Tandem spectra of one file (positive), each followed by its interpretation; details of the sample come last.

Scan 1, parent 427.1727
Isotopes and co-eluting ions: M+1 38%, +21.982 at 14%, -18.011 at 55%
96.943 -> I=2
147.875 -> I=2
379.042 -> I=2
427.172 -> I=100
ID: Ion formula probably C22H28NaO7+. This ion alone may not settle the call. RT 13.2 min. CE 23.

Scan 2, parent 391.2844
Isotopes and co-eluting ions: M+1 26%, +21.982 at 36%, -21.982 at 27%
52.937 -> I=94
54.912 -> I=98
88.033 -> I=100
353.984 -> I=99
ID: Ion formula probably C24H39O4+. Some main peaks are unassigned, so the spectrum may be mixed. RT 13.2 min. CE 23.

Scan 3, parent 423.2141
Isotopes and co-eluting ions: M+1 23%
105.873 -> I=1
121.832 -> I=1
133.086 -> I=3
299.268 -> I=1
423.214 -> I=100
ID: Ion formula probably C24H32NaO5+. This ion alone may not settle the call. RT 13.2 min. CE 23.

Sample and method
Species: Homo sapiens
Instrument: Thermo Orbitrap Exploris 240
Run details: treatment: mock infection; material: cultured fibroblast cells; strain: HFF-hTERT fibroblasts; time: 72 hours post infection; sample source: Primary human fibroblast cells (HFF)
Study: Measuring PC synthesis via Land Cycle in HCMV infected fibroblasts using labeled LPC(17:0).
